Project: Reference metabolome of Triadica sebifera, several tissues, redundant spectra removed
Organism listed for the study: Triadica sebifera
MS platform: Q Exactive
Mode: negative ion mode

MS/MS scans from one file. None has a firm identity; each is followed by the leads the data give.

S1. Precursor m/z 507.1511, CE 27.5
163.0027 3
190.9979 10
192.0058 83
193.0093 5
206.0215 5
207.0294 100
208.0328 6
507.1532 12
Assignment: Tentative composition C24H27O12-. Confidence 0.80.
Fragment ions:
507.1532 precursor
207.0294 C10H7O5-

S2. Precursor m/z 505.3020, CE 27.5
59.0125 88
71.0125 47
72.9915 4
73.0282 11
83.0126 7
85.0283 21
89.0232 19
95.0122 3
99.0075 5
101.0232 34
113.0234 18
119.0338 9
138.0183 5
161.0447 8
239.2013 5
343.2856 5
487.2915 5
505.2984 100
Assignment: Formula candidates: C26H41N4O6- (score 0.11, explains 94%). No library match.

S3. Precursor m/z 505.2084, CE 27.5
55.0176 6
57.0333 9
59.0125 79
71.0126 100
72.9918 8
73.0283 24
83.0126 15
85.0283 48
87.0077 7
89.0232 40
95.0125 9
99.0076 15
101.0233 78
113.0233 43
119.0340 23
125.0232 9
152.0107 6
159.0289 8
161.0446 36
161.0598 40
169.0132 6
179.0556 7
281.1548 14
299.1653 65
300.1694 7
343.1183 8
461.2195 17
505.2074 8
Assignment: Losses from the precursor: CO2 to 461.2195. No confident formula. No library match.

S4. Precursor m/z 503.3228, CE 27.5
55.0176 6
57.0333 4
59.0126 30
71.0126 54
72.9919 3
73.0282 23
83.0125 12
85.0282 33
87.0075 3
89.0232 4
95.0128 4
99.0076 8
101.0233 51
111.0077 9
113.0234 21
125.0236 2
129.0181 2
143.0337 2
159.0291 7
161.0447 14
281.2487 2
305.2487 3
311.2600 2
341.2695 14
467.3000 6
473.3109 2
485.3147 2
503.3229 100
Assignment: Losses from the precursor: C6H10O5 to 341.2695. Formula candidates: C27H43N4O5- (score 0.12, explains 94%). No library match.

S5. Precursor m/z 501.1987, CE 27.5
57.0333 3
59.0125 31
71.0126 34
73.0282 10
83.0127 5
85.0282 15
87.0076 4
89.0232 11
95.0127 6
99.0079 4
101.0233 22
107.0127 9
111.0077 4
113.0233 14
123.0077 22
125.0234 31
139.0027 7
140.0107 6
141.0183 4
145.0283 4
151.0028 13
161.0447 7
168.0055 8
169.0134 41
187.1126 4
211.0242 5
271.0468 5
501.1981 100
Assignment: Formula candidates: C24H29N4O8- (score 0.13, explains 100%). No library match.

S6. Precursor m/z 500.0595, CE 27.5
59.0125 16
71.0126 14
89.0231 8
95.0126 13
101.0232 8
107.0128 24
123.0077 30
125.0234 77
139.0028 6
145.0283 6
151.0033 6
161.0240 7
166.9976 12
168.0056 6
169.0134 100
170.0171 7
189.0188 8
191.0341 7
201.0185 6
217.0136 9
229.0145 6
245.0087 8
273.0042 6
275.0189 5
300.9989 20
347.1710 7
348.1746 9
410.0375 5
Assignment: No confident formula. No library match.

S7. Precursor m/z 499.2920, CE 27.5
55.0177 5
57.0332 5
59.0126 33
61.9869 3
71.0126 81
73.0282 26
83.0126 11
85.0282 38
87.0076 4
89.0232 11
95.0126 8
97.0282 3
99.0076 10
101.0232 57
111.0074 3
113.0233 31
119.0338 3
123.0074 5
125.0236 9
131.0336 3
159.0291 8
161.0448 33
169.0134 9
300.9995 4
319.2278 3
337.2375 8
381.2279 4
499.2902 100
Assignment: Formula candidates: C27H39N4O5- (score 0.12, explains 97%). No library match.

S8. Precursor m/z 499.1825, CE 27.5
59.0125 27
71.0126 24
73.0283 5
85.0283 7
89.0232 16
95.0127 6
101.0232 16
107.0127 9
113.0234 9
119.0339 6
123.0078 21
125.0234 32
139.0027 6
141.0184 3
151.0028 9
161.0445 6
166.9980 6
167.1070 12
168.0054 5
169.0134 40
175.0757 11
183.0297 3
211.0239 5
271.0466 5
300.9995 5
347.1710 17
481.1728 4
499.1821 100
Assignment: Formula candidates: C24H27N4O8- (score 0.13, explains 100%). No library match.

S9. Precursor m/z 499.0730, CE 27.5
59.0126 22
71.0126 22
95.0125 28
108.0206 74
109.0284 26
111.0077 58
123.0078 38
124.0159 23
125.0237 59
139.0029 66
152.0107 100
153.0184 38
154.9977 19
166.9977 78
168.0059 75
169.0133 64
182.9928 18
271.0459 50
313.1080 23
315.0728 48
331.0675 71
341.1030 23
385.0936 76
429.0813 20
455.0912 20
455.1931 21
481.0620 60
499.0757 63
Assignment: Losses from the precursor: H2O to 481.0620. Low-mass fragments fit 108.0206 C4H2N3O-. No confident formula. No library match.

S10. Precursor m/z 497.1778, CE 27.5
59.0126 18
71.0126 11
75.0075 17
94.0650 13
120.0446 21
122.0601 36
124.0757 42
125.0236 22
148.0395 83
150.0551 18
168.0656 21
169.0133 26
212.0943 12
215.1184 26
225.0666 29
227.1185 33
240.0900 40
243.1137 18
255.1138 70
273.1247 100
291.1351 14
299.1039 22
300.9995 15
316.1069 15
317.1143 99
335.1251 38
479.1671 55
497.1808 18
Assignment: Ion C22H29N2O11-, likely [M-H]- of C22H30N2O11; structure open. Confidence 0.80.
Fragment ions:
497.1808 precursor
479.1671 C22H27N2O10- (loss of H2O)
335.1251 C16H19N2O6-
317.1143 C16H17N2O5-
316.1069 C16H16N2O5-•
299.1039 C16H15N2O4-
291.1351 C15H19N2O4-
273.1247 C15H17N2O3-
255.1138 C15H15N2O2-
243.1137 C14H15N2O2-
240.0900 C14H12N2O2-•
227.1185 C14H15N2O-
225.0666 C13H9N2O2-
215.1184 C13H15N2O-
125.0236 C6H5O3-

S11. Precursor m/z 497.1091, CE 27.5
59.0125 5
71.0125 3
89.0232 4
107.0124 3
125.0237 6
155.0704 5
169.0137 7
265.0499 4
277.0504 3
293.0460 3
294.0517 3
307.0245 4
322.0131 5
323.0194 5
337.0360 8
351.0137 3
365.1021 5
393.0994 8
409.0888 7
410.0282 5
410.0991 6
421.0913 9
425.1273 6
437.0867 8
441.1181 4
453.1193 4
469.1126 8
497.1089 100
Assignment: Tentative composition C25H21O11-.

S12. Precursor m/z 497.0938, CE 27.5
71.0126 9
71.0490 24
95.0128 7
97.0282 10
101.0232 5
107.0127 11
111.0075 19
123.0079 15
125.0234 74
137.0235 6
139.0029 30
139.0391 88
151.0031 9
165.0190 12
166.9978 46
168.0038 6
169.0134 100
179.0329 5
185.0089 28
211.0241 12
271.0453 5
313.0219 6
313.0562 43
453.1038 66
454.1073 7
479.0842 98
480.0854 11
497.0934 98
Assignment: Losses from the precursor: H2O to 479.0842, CO2 to 453.1038. Low-mass fragments fit 165.0190 C8H5O4-. No confident formula. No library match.

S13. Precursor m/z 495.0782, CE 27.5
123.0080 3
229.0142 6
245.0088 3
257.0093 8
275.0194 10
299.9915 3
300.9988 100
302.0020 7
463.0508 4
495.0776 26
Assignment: Tentatively COC1OC2COC(=O)c3cc(O)c(O)c(O)c3-c3c(cc(O)c(O)c3O)C(=O)OC2C(O)C1O or a related isomer (C21H20O14, [M-H]-). Class: Tannins. Confidence 0.50.
Fragment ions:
495.0776 precursor
275.0194 C13H7O7-
Ranked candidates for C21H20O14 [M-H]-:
COC1OC2COC(=O)c3cc(O)c(O)c(O)c3-c3c(cc(O)c(O)c3O)C(=O)OC2C(O)C1O (0.21)
COC1OC2COC(=O)c3cc(O)c(O)c(O)c3-c3c(cc(O)c(O)c3O)C(=O)OC(C2O)C1O (in silico) (0.04)
none of these (0.75)

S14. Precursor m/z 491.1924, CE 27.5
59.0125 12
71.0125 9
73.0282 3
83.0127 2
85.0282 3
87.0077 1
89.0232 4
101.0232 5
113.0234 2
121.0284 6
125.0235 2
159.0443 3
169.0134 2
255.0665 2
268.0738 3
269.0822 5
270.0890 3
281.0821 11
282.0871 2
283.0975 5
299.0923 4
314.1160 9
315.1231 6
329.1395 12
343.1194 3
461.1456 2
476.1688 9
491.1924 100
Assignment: Ion C25H31O10-, likely [M-H]- of C25H32O10; structure open. Confidence 1.00.
Fragment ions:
491.1924 precursor
476.1688 C24H28O10-•
461.1456 C23H25O10- (loss of C2H6)
343.1194 C19H19O6-
329.1395 C19H21O5-
314.1160 C18H18O5-•
299.0923 C17H15O5-
283.0975 C17H15O4-
281.0821 C17H13O4-
269.0822 C16H13O4-
268.0738 C16H12O4-•
255.0665 C15H11O4-

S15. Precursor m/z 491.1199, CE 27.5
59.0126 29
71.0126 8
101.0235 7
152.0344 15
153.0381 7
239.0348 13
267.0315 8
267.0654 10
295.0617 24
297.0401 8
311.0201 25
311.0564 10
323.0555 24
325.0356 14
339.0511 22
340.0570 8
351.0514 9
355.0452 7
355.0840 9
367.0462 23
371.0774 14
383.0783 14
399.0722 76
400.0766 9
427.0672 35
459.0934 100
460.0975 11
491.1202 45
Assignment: Tentative composition C23H23O12-. Confidence 0.85.
Fragment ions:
491.1202 precursor
459.0934 C22H19O11- (loss of CH4O)
427.0672 C21H15O10- (loss of C2H8O2)
399.0722 C20H15O9- (loss of C3H8O3)
383.0783 C20H15O8-
371.0774 C19H15O8-
355.0452 C18H11O8-
339.0511 C18H11O7-
325.0356 C17H9O7-
323.0555 C18H11O6-
311.0564 C17H11O6-
297.0401 C16H9O6-
295.0617 C17H11O5-

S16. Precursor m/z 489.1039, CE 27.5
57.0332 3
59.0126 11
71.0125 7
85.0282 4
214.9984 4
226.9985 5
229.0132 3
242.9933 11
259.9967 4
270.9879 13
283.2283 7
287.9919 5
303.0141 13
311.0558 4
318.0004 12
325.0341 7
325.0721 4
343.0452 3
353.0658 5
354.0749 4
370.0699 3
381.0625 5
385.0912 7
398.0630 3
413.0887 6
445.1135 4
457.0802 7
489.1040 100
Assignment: Ion C23H21O12-, likely [M-H]- of C23H22O12; structure open.

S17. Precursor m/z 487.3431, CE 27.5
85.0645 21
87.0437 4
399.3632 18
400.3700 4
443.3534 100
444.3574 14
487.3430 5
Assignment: Losses from the precursor: CO2 to 443.3534. Formula candidates: C30H47O5- (score 0.63, explains 46%). The first would be C30H48O5 as [M-H]-. Under C30H47O5-: main product ions: 443.3534 C29H47O3-, 399.3632 C28H47O-. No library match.

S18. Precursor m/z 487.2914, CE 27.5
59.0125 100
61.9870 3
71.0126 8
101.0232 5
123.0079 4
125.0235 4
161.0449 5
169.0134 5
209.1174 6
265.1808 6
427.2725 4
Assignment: Tentative composition C25H43O9-.

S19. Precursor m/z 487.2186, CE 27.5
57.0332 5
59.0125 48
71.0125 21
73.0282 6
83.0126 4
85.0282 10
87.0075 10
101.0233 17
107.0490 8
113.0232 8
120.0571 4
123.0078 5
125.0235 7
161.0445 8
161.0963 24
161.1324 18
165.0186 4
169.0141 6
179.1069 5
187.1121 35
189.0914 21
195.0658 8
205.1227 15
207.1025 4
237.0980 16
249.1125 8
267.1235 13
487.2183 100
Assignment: Low-mass fragments fit 120.0571 C6H6N3-. No confident formula. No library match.
